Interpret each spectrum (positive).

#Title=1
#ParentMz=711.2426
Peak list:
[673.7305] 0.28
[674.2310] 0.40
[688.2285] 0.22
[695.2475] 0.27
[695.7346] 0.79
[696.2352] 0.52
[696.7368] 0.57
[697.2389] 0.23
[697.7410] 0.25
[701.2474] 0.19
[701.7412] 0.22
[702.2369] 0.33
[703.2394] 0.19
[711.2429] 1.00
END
Not annotated. tR 3.1 min.

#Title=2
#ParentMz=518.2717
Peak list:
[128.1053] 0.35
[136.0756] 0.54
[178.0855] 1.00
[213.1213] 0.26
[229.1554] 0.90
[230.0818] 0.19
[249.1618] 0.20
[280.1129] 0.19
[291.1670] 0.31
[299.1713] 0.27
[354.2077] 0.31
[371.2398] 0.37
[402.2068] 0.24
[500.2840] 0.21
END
Low-mass fragments fit 136.0756 C8H10NO+. tR 3.1 min.

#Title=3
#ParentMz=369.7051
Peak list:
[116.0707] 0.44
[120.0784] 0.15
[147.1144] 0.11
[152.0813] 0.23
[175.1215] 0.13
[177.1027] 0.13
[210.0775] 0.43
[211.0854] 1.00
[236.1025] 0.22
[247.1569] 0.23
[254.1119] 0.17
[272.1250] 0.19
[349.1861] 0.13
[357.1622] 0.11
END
Low-mass fragments fit 116.0707 C5H10NO2+. tR 3.1 min.

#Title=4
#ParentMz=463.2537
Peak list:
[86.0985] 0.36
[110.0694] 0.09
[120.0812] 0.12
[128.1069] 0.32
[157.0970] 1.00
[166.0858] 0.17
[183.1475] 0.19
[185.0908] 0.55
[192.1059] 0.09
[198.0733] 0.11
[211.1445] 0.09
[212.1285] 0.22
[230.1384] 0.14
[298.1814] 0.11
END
Best ion formula, uncertain: C23H35N4O6+. (p = 0.58). tR 3.2 min.
Peak formulas, by exact mass: m/z 120.0812 C8H10N+; m/z 128.1069 C7H14NO+; m/z 157.0970 C7H13N2O2+; m/z 166.0858 C9H12NO2+; m/z 183.1475 C10H19N2O+; m/z 185.0908 C8H13N2O3+; m/z 198.0733 C7H10N4O3+•; m/z 211.1445 C11H19N2O2+; m/z 212.1285 C11H18NO3+; m/z 230.1384 C11H20NO4+

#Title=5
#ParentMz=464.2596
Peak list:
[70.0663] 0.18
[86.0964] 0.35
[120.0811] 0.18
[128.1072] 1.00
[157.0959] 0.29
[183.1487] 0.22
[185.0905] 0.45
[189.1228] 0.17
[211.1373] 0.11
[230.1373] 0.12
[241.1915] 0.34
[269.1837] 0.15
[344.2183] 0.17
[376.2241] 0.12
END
Low-mass fragments fit 128.1072 C7H14NO+, 120.0811 C8H10N+, 86.0964 C5H12N+. tR 3.2 min.

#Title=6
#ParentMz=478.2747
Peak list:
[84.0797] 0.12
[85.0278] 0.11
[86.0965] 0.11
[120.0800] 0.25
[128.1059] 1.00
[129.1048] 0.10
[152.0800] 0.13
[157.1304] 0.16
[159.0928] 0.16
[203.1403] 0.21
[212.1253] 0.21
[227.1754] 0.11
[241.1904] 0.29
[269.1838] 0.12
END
Ion C21H40N3O9+, likely [M+H]+ of C21H39N3O9; structure open. This scan alone may not settle the call. (p = 0.83). tR 3.2 min.
Peak formulas, by exact mass: m/z 84.0797 C5H10N+; m/z 85.0278 C4H5O2+; m/z 86.0965 C5H12N+; m/z 120.0800 C8H10N+; m/z 128.1059 C7H14NO+; m/z 203.1403 C12H17N3+•; m/z 227.1754 C12H23N2O2+; m/z 241.1904 C13H25N2O2+; m/z 269.1838 C14H25N2O3+

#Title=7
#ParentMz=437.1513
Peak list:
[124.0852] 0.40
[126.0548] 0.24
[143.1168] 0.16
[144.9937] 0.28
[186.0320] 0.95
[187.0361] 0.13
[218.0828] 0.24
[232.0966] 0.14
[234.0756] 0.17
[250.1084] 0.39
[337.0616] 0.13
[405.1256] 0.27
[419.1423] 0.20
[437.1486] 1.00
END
Mass differences fit CH4O to 405.1256. Low-mass fragments fit 126.0548 C6H8NO2+. Ranked ion formulas (unconfirmed): C18H26N2NaO9+ (87% of fragment height). tR 3.3 min.

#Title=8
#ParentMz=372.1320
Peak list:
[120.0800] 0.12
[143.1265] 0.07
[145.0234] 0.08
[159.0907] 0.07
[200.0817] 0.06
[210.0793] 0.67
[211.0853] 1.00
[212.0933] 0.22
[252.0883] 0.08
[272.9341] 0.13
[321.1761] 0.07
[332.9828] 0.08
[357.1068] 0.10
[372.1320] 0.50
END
Tentatively O=C(Nc1cccc(C(F)(F)F)c1)c1ccccc1NCc1ccncc1 (C20H16F3N3O, [M+H]+). This scan alone may not settle the call. (p = 0.64). tR 3.5 min.
Peak formulas, by exact mass: m/z 120.0800 C8H10N+; m/z 159.0907 C10H11N2+; m/z 200.0817 C11H10N3O+; m/z 210.0793 C13H10N2O+•; m/z 211.0853 C13H11N2O+; m/z 212.0933 C13H12N2O+•; m/z 357.1068 C19H14F3N3O+•; m/z 372.1320 C20H17F3N3O+ (precursor)
Ranked candidates for C20H16F3N3O [M+H]+: O=C(Nc1cccc(C(F)(F)F)c1)c1ccccc1NCc1ccncc1 (0.64); not listed (0.36)

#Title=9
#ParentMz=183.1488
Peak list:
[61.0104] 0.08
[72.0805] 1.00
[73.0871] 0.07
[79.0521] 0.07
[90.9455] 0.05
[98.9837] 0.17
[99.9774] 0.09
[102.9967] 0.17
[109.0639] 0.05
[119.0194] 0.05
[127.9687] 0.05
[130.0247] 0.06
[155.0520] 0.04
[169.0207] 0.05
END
Best ion formula, uncertain: C10H19N2O+. This scan alone may not settle the call. (p = 0.88). tR 3.5 min.
Peak formulas, by exact mass: m/z 72.0805 C4H10N+; m/z 109.0639 C7H9O+
Ranked candidates for C10H20N2O2 [M+H-H2O]+: Valrocemide, CCCC(CCC)C(=O)NCC(N)=O (0.30); not listed (0.70)

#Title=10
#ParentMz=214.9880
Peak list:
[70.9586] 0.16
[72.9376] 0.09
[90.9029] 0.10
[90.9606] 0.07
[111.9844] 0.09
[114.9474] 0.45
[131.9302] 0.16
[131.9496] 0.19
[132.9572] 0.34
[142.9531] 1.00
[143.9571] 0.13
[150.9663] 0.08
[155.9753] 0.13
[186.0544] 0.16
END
Likely inorganic or metal-containing ion. (p = 0.80). tR 3.5 min.

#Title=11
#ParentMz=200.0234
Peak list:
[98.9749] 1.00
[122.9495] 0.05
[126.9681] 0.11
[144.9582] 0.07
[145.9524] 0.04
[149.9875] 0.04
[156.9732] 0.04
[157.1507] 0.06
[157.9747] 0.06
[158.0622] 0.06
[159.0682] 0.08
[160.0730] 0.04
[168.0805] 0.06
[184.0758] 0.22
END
Reads as calcium adduct ion (CaC6H10NO4+). (p = 0.62). tR 3.5 min.

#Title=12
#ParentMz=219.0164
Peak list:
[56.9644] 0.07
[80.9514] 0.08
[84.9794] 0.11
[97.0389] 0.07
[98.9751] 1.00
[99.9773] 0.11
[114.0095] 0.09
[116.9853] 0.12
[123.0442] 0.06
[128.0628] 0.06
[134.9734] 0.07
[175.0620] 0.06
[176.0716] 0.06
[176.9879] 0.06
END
Likely inorganic or metal-containing ion. (p = 0.80). tR 3.7 min.

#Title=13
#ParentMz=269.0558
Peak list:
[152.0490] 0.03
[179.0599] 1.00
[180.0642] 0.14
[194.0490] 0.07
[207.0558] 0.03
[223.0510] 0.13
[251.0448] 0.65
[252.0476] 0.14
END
[M+H]+ of C14H8N2O4; a weak lead is Phenazine-1,6-dicarboxylic acid, O=C(O)c1cccc2nc3c(C(=O)O)cccc3nc12 or something close to it. This scan alone may not settle the call. (p = 0.66). tR 3.7 min.
Peak formulas, by exact mass: m/z 179.0599 C12H7N2+
Ranked candidates for C14H8N2O4 [M+H]+: Phenazine-1,6-dicarboxylic acid, O=C(O)c1cccc2nc3c(C(=O)O)cccc3nc12 (0.28); phenazine-1,4-dicarboxylic acid, O=C(O)c1ccc(C(=O)O)c2nc3ccccc3nc12 (0.05); phenazine-1,9-dicarboxylic acid, O=C(O)c1cccc2nc3cccc(C(=O)O)c3nc12 (0.03); not listed (0.64)

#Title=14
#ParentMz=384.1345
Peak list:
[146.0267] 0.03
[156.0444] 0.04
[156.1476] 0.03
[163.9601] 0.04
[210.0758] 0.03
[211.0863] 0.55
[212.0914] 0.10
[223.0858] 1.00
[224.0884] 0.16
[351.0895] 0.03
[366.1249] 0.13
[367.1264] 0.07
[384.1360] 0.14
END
Best ion formula, uncertain: C23H18N3O3+. This scan alone may not settle the call. (p = 0.53). tR 3.8 min.
Peak formulas, by exact mass: m/z 156.0444 C10H6NO+; m/z 211.0863 C13H11N2O+; m/z 223.0858 C14H11N2O+; m/z 384.1360 C23H18N3O3+ (precursor)

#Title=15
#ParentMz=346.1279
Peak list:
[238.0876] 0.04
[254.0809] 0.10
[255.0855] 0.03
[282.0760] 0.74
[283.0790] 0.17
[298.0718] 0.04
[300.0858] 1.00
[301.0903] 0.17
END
Ion C18H20NO6+, likely [M+H]+ of C18H19NO6; structure open. (p = 0.84). tR 3.9 min.
Peak formulas, by exact mass: m/z 254.0809 C15H12NO3+; m/z 282.0760 C16H12NO4+; m/z 300.0858 C16H14NO5+

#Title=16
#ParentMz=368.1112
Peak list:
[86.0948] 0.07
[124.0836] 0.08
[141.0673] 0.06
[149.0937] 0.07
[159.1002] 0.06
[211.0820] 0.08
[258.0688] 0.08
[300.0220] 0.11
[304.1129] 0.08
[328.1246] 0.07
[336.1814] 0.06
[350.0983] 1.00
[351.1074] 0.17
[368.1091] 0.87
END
Best ion formula, uncertain: C18H19NNaO6+. This scan alone may not settle the call. (p = 0.74). tR 3.9 min.
Peak formulas, by exact mass: m/z 149.0937 C8H14NaO+; m/z 159.1002 C8H15O3+; m/z 350.0983 C18H17NNaO5+; m/z 351.1074 C18H18NNaO5+•; m/z 368.1091 C18H19NNaO6+ (precursor)

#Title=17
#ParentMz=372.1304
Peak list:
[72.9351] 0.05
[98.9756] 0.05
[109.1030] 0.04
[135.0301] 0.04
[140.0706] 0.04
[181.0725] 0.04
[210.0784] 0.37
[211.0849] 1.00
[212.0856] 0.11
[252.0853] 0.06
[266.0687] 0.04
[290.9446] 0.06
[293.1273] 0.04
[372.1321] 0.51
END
Likely O=C(Nc1cccc(C(F)(F)F)c1)c1ccccc1NCc1ccncc1 (C20H16F3N3O, [M+H]+). (p = 0.70). tR 4.0 min.
Peak formulas, by exact mass: m/z 210.0784 C13H10N2O+•; m/z 211.0849 C13H11N2O+; m/z 372.1321 C20H17F3N3O+ (precursor)
Ranked candidates for C20H16F3N3O [M+H]+: O=C(Nc1cccc(C(F)(F)F)c1)c1ccccc1NCc1ccncc1 (0.70); not listed (0.30)

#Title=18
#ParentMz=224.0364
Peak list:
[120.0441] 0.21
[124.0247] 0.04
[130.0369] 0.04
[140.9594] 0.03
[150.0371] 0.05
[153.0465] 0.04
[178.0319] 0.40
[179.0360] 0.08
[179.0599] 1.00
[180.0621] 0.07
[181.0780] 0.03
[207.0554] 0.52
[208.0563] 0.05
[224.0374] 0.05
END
Ion formula C10H10NO3S+; adduct and structure open. Much of the strong signal is not assigned to this ion. tR 4.0 min.

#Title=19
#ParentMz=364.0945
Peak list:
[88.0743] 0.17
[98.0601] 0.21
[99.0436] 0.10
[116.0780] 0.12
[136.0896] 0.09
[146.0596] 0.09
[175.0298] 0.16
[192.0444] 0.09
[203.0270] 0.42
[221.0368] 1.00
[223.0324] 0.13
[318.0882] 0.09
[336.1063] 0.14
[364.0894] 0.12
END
Best ion formula, uncertain: C16H18N3O5S+. (p = 0.55). tR 4.0 min.
Peak formulas, by exact mass: m/z 98.0601 C5H8NO+; m/z 99.0436 C5H7O2+; m/z 146.0596 C9H8NO+; m/z 203.0270 C10H7N2OS+; m/z 221.0368 C10H9N2O2S+; m/z 223.0324 C13H7N2S+; m/z 318.0882 C15H16N3O3S+

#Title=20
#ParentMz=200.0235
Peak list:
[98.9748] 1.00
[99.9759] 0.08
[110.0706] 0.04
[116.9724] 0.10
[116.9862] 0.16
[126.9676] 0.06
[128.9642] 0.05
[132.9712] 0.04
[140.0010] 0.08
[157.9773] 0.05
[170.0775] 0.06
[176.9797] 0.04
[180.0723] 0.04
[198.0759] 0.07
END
Likely inorganic or metal-containing ion. (p = 0.80). tR 4.1 min.

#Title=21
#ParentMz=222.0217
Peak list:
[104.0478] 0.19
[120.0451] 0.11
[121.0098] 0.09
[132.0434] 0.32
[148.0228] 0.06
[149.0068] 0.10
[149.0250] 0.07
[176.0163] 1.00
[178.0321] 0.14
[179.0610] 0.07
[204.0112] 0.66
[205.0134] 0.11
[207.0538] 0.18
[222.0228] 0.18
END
Ion C10H8NO3S+, likely [M+H]+ of C10H7NO3S; structure open. This scan alone may not settle the call. (p = 0.77). tR 4.3 min.
Peak formulas, by exact mass: m/z 121.0098 C7H5S+; m/z 132.0434 C8H6NO+; m/z 176.0163 C9H6NOS+; m/z 178.0321 C9H8NOS+; m/z 204.0112 C10H6NO2S+; m/z 222.0228 C10H8NO3S+ (precursor)
Ranked candidates for C10H7NO3S [M+H]+: Aeruginoic acid, O=C(O)c1csc(-c2ccccc2O)n1 (0.14); not listed (0.86)

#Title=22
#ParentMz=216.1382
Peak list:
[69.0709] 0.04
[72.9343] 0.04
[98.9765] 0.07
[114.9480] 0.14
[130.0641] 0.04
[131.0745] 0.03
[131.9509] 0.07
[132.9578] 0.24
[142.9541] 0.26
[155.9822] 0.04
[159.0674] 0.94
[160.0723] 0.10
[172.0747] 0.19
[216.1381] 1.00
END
Tentatively Pseudane V, CCCCCc1cc(=O)c2ccccc2[nH]1 (C14H17NO, [M+H]+). Likely class: Quinolines and derivatives. (p = 0.57). tR 4.3 min.
Peak formulas, by exact mass: m/z 130.0641 C9H8N+; m/z 159.0674 C10H9NO+•; m/z 172.0747 C11H10NO+; m/z 216.1381 C14H18NO+ (precursor)
Ranked candidates for C14H17NO [M+H]+: Pseudane V, CCCCCc1cc(=O)c2ccccc2[nH]1 (0.57); 2-isopentylquinoline-4-one, CC(C)CCc1cc(=O)c2ccccc2[nH]1 (0.08); not listed (0.35)

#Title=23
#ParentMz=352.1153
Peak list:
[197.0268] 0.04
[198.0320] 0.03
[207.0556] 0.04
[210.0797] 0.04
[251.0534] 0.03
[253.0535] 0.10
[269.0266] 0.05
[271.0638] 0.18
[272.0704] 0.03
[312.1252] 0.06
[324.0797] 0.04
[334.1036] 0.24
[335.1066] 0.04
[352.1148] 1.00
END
Best ion formula, uncertain: C20H18NO5+. This scan alone may not settle the call. tR 4.5 min.

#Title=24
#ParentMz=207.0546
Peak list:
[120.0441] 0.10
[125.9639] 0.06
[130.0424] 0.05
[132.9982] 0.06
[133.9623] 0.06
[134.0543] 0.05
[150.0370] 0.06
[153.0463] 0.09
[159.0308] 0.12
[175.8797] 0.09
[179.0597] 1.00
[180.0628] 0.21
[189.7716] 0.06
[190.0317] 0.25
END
Ion formula C13H7N2O+; adduct and structure open. (p = 0.97). tR 4.5 min.
Peak formulas, by exact mass: m/z 179.0597 C12H7N2+
Ranked candidates for C13H8N2O2 [M+H-H2O]+: phenazine-1-carboxylic acid, O=C(O)c1cccc2nc3ccccc3nc12 (0.30); not listed (0.70)

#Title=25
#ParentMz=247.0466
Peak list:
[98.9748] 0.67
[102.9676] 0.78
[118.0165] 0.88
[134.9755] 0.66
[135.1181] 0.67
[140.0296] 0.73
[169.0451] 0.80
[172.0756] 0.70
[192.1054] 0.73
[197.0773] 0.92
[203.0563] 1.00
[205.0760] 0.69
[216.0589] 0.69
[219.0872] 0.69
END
Ion formula C13H8N2NaO2+; adduct and structure open. This ion alone may not settle the call. Much of the strong signal is not assigned to this ion. tR 4.5 min.

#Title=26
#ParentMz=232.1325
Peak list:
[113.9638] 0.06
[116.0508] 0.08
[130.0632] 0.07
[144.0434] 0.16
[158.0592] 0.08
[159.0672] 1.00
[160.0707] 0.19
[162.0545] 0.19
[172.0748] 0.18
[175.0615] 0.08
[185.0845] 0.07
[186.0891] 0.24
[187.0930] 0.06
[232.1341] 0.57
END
Ion C14H18NO2+, likely [M+H]+ of C14H17NO2; structure open. (p = 0.82). tR 4.5 min.
Peak formulas, by exact mass: m/z 144.0434 C9H6NO+; m/z 158.0592 C10H8NO+; m/z 159.0672 C10H9NO+•; m/z 162.0545 C9H8NO2+; m/z 172.0748 C11H10NO+; m/z 232.1341 C14H18NO2+ (precursor)

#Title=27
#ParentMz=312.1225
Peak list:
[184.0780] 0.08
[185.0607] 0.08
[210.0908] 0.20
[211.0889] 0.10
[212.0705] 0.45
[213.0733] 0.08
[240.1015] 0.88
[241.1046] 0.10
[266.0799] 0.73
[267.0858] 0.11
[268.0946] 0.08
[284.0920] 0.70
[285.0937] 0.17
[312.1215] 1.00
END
Ion C18H18NO4+, likely [M+H]+ of C18H17NO4; structure open. (p = 0.83). tR 4.6 min.
Peak formulas, by exact mass: m/z 210.0908 C14H12NO+; m/z 212.0705 C13H10NO2+; m/z 240.1015 C15H14NO2+; m/z 266.0799 C16H12NO3+; m/z 268.0946 C16H14NO3+; m/z 284.0920 C16H14NO4+; m/z 312.1215 C18H18NO4+ (precursor)
Ranked candidates for C18H17NO4 [M+H]+: CCOC(=O)c1oc2c(c1C)c(=O)n1c3c(cccc23)CCC1 (in silico) (0.10); not listed (0.90)

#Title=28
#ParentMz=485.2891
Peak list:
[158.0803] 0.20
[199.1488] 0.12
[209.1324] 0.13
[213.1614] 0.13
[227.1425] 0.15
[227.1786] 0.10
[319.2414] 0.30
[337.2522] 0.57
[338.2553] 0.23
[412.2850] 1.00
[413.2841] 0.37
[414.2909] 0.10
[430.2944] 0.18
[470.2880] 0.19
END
Not annotated. tR 4.8 min.

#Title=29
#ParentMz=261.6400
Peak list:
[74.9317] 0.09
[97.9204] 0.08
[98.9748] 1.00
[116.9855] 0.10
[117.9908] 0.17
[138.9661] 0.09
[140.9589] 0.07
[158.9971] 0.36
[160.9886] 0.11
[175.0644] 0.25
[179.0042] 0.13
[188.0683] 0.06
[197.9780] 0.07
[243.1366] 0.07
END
Likely inorganic or metal-containing ion. This scan alone may not settle the call. (p = 0.78). tR 4.8 min.

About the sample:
Species: Pseudomonas aeruginosa
MS platform: impact
Study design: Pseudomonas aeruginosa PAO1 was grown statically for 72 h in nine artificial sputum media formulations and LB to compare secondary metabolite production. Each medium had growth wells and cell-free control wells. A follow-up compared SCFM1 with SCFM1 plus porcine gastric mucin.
Time: 72 h
Medium: SCFM1 artificial sputum medium
Porcine gastric mucin: none
Strain: PAO1
Setting: static 24-well plate, 37 C
Project: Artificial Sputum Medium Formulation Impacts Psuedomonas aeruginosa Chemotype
